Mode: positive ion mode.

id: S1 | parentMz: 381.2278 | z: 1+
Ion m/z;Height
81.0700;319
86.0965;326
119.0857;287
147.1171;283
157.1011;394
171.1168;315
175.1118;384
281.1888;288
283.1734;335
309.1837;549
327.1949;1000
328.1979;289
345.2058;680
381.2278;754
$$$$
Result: Mass differences fit 2 H2O to 345.2058, 3 H2O to 327.1949. By mass alone: 171.1168 C13H15+, 157.1011 C12H13+, 147.1171 C11H15+, 119.0857 C9H11+, 86.0965 C5H12N+, 81.0700 C6H9+. Possible markers: 86.0965 (leucine or isoleucine immonium). Tentative formulas, best first: C22H29N4O2+ (90% of fragment height). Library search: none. RT = 165 s

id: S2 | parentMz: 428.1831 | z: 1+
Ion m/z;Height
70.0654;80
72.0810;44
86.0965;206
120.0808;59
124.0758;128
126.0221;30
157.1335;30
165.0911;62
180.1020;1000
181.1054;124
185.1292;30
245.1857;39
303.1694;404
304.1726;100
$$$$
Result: By mass alone: 120.0808 C8H10N+, 86.0965 C5H12N+, 70.0654 C4H8N+. Possible markers: 86.0965 (leucine or isoleucine immonium). No formula scored well. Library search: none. RT = 167 s

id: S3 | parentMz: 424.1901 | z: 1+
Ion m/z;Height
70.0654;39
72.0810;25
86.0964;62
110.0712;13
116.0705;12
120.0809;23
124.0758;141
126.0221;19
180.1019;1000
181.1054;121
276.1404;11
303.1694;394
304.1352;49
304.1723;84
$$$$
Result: Tentative formulas, best first: C20H30N3O5S+ (98% of fragment height). Top candidate: [M+H]+ of C20H29N3O5S. Under C20H30N3O5S+: fragment formulas: 304.1352 C17H22NO2S+, 303.1694 C17H23N2O3+, 180.1019 C10H14NO2+, 124.0758 C7H10NO+, 86.0964 C5H12N+. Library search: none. RT = 167 s

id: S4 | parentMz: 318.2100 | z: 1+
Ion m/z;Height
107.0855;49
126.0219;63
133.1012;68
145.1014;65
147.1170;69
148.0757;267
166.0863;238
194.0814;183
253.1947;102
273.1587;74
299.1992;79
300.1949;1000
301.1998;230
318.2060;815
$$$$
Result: No formula scored well. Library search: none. RT = 169 s

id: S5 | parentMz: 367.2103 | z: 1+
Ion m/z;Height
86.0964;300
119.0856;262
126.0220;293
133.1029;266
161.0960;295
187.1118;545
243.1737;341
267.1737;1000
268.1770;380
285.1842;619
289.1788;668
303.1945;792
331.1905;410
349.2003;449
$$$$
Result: Mass differences fit H2O to 349.2003, 2 H2O to 331.1905, CH2O2 + H2O to 303.1945. By mass alone: 119.0856 C9H11+, 86.0964 C5H12N+. Possible markers: 86.0964 (leucine or isoleucine immonium). No formula scored well. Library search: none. RT = 167 s

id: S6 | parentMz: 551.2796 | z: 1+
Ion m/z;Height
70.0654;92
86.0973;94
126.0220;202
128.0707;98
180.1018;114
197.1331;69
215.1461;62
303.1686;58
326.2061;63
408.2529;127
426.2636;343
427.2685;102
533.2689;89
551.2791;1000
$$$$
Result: Ion formula probably C25H39N6O8+. The call may need more than this one scan. Confidence 0.59. RT = 166 s.
Peak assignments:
  70.0654 = C4H8N+
  86.0973 = C5H12N+
  128.0707 = C6H10NO2+
  180.1018 = C10H14NO2+
  197.1331 = C15H17+
  533.2689 = C25H37N6O7+
  551.2791 = precursor
Chance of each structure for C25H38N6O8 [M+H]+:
  CC(C)CC(N)C(=O)NC(CCC(N)=O)C(=O)NCC(=O)NC(Cc1ccccc1)C(=O)NC(CO)C(=O)O (in silico), p=0.11
  none of these, p=0.89

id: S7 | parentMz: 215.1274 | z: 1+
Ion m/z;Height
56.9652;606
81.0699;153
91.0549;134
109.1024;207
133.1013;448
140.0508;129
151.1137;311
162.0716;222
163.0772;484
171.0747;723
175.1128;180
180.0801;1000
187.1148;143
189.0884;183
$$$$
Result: Likely formula C11H18O4 ([M+H]+, ion C11H19O4+). Some main peaks are unassigned, so the spectrum may be mixed. RT = 167 s

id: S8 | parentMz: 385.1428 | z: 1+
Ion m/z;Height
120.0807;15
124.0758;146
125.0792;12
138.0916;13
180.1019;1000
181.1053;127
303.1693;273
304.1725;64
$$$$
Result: Tentative formulas, best first: C17H25N2O6S+ (87% of fragment height). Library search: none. RT = 165 s

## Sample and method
Species: Mus musculus
Instrument: Q Exactive
Run details: time: age 14 weeks; medium: high-fat diet; health: obstructive sleep apnea model; genotype: Ldlr knockout; treatment: intermittent hypoxia and hypercapnia; material: feces; method: RPLC positive mode Q Exactive
Title: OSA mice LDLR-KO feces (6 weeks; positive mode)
